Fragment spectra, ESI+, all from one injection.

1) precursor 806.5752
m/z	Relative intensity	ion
806.570	100	C46H81NO8P+ (precursor)
804.000	5
747.486	1
623.498	1
526.326	1
520.340	1	C26H51NO7P+
185.167	1
184.961	1
184.072	19	C5H15NO4P+
124.999	2	C2H6O4P+
86.097	1
-> C46H81NO8P+; most likely C46H80NO8P as [M+H]+. No structure assigned. Class: Glycerophospholipids. RT = 5.9 min

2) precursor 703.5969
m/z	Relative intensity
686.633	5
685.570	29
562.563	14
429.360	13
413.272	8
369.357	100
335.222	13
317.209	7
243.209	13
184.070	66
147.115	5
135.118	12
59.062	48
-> By mass alone: 135.118 C10H15+, 59.062 C2H7N2+. No formula scored well. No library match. RT = 8.0 min

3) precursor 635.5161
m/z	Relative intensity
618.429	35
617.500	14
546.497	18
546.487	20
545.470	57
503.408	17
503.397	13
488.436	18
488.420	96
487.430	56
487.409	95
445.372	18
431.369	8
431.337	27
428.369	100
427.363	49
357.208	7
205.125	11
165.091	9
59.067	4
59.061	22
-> Losses from the precursor: H2O to 617.500. By mass alone: 59.061 C2H7N2+. No formula scored well. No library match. RT = 8.1 min

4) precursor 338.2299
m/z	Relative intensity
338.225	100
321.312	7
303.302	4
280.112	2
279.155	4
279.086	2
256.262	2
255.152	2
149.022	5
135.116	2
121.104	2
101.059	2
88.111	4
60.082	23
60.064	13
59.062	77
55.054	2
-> By mass alone: 88.111 C5H14N+, 60.082 C3H10N+. No formula scored well. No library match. RT = 9.6 min

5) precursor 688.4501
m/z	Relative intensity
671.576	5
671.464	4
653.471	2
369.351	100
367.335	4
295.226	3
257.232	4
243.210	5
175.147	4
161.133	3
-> Ranked ion formulas (unconfirmed): C32H66NO14+, score 0.09. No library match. RT = 10.6 min

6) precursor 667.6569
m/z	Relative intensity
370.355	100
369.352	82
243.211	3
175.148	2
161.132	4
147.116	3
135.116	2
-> Ranked ion formulas (unconfirmed): C45H83N2O+, score 0.09. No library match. RT = 10.8 min

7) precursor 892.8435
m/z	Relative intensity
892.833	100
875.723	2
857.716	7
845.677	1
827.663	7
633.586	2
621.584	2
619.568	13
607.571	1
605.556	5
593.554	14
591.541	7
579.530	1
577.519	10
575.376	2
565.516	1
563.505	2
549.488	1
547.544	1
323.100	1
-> The ion is C56H110NO6+. This scan alone may not settle the call. RT = 11.0 min

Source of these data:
Organism: Mus musculus
Time: 24 weeks of age
Treatment: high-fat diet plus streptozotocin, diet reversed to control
Material: plasma
Strain: C57BL/6
Title: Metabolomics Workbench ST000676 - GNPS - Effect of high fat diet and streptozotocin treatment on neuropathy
